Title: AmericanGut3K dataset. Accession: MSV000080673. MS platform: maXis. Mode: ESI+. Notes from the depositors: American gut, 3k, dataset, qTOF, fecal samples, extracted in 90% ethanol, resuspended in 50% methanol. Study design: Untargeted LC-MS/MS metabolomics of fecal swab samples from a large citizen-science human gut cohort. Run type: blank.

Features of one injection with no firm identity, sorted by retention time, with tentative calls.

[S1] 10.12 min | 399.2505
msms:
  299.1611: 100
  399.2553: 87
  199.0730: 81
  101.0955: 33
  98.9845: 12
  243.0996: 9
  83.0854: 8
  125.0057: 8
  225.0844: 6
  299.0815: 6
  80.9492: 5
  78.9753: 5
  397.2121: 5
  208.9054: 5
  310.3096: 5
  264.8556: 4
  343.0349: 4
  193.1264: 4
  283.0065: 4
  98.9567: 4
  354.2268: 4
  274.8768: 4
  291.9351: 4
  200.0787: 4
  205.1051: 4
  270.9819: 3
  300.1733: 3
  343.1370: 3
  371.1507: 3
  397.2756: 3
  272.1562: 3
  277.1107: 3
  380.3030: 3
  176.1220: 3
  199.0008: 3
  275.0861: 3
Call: Small ions: 83.0854 C6H11+. Ranked ion formulas (unconfirmed): C18H40O7P+ 0.43. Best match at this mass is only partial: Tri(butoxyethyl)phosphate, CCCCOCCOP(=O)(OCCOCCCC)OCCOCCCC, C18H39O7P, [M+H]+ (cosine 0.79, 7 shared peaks).

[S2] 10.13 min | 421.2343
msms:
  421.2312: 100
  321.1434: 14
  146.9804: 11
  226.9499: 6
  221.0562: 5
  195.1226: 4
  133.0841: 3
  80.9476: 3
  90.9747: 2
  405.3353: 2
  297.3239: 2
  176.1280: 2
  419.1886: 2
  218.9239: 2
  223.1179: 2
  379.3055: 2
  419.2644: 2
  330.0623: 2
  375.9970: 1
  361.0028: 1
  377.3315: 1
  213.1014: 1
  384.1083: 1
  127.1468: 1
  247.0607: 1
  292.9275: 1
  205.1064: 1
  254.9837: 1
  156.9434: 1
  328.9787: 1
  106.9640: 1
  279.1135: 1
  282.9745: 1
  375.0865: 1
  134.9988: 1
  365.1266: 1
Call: Tentatively Tri(butoxyethyl)phosphate, CCCCOCCOP(=O)(OCCOCCCC)OCCOCCCC (C18H39O7P, [M+Na]+).

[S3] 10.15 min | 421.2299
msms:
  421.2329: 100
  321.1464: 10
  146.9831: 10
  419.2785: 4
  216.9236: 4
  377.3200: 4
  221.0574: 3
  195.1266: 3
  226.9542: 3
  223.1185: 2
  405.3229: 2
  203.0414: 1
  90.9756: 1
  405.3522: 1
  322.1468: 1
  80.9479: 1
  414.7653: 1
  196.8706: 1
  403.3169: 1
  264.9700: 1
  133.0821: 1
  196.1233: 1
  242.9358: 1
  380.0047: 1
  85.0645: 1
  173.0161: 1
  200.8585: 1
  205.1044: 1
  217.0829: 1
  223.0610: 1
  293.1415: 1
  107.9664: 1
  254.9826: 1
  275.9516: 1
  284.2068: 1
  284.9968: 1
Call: Best ion formula, uncertain: C18H39NaO7P+.

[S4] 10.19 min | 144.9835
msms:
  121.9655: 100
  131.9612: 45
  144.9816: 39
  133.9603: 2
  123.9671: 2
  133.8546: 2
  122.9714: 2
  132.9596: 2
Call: Likely inorganic or metal-containing ion. Confidence 0.80.

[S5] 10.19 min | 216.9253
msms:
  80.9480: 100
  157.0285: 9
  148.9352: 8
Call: Likely inorganic or metal-containing ion. A better scan would help confirm this. Confidence 0.68.

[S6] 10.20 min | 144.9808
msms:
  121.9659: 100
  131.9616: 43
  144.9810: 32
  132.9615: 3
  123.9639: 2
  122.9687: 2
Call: Likely inorganic or metal-containing ion. Confidence 0.80.

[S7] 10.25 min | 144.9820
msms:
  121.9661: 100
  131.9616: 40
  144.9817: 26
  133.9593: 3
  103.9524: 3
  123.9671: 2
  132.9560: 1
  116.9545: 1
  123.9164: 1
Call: Likely inorganic or metal-containing ion. Confidence 0.80.

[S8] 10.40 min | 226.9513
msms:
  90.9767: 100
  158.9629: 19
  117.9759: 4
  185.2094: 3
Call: Likely salt cluster ion: C3HO4F3Na3+. A better scan would help confirm this. Confidence 0.95.

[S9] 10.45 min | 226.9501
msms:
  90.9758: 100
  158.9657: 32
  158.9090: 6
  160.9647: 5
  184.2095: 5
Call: Likely salt cluster ion: C3H3O6Na4+. A better scan would help confirm this. Confidence 0.85.

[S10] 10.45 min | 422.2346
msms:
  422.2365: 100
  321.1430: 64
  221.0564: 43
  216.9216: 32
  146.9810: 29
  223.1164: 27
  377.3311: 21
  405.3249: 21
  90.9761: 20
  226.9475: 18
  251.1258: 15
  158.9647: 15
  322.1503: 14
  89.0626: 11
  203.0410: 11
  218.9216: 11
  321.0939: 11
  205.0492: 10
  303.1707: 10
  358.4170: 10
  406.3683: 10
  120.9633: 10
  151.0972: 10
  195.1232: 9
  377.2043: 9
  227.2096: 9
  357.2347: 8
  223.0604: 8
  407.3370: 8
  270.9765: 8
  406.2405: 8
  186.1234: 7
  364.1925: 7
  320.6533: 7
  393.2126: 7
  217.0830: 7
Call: Best ion formula, uncertain: C18H39NaO7P+. What was isolated is the M+1 isotope of that ion.

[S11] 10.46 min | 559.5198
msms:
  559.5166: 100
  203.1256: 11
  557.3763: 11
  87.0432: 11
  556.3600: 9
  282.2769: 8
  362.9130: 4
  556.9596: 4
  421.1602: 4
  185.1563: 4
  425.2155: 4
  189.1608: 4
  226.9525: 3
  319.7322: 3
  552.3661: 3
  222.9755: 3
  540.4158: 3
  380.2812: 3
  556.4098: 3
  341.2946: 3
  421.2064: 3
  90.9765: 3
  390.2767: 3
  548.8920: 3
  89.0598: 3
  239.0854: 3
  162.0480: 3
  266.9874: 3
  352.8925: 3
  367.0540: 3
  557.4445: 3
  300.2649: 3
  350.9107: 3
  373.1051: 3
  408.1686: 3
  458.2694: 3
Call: Best ion formula, uncertain: C34H68N2NaO2+. Another ion of the same compound would help confirm this.

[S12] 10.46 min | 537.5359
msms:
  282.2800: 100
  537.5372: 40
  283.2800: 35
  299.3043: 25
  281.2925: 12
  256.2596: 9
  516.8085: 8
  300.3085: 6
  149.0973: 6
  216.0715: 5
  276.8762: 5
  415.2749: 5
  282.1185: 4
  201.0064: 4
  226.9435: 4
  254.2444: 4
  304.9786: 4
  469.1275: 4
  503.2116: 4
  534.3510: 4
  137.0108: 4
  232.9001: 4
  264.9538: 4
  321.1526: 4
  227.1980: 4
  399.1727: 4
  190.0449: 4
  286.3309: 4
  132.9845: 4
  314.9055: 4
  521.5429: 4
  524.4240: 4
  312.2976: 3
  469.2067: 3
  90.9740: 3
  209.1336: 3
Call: [M+H]+ of C34H68N2O2; a weak lead is N-[2-(hexadecanoylamino)ethyl]hexadecanamide, CCCCCCCCCCCCCCCC(=O)NCCNC(=O)CCCCCCCCCCCCCCC or something close to it. Likely class: Fatty Acyls. A better scan would help confirm this. Confidence 0.59.
Peak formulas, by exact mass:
  282.2800 = C18H36NO+
  299.3043 = C18H39N2O+
  537.5372 = C34H69N2O2+ precursor
Chance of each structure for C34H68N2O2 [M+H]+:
  N-[2-(hexadecanoylamino)ethyl]hexadecanamide, CCCCCCCCCCCCCCCC(=O)NCCNC(=O)CCCCCCCCCCCCCCC (59%)
  other (41%)

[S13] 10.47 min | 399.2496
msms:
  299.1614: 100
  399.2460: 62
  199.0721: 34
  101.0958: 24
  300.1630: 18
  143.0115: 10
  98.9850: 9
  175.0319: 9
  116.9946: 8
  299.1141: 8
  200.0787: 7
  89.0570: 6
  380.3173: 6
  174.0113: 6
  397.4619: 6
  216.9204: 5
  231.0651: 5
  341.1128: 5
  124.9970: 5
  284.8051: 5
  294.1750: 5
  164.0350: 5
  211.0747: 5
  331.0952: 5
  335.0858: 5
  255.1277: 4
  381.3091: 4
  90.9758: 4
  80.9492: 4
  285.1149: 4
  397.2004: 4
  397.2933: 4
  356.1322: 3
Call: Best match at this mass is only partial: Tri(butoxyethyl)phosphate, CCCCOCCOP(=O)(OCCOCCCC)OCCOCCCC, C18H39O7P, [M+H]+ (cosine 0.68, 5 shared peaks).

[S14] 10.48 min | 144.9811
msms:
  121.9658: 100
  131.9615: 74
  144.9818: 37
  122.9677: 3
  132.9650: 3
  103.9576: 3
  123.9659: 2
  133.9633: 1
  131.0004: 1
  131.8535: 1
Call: Likely inorganic or metal-containing ion. Confidence 0.80.

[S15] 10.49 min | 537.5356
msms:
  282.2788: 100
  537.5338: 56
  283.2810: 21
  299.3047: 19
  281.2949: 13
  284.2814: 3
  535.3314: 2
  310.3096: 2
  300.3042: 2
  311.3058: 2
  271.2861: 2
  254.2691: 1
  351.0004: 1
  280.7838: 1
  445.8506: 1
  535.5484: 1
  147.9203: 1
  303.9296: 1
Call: [M+H]+ of C34H68N2O2; a weak lead is N-[2-(hexadecanoylamino)ethyl]hexadecanamide, CCCCCCCCCCCCCCCC(=O)NCCNC(=O)CCCCCCCCCCCCCCC or something close to it. Confidence 0.68.
Peak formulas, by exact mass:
  281.2949 = C18H37N2+
  282.2788 = C18H36NO+
  299.3047 = C18H39N2O+
  537.5338 = C34H69N2O2+ precursor
Chance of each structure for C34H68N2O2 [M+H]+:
  N-[2-(hexadecanoylamino)ethyl]hexadecanamide, CCCCCCCCCCCCCCCC(=O)NCCNC(=O)CCCCCCCCCCCCCCC (68%)
  other (32%)

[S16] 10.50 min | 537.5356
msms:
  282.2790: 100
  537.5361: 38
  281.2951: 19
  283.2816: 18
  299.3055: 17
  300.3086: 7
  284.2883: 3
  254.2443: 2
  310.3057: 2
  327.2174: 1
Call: [M+H]+ of C34H68N2O2; a weak lead is N-[2-(hexadecanoylamino)ethyl]hexadecanamide, CCCCCCCCCCCCCCCC(=O)NCCNC(=O)CCCCCCCCCCCCCCC or something close to it. Likely class: Fatty Acyls. Confidence 0.68.
Peak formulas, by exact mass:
  281.2951 = C18H37N2+
  282.2790 = C18H36NO+
  299.3055 = C18H39N2O+
  537.5361 = C34H69N2O2+ precursor
Chance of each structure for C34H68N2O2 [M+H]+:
  N-[2-(hexadecanoylamino)ethyl]hexadecanamide, CCCCCCCCCCCCCCCC(=O)NCCNC(=O)CCCCCCCCCCCCCCC (68%)
  other (32%)
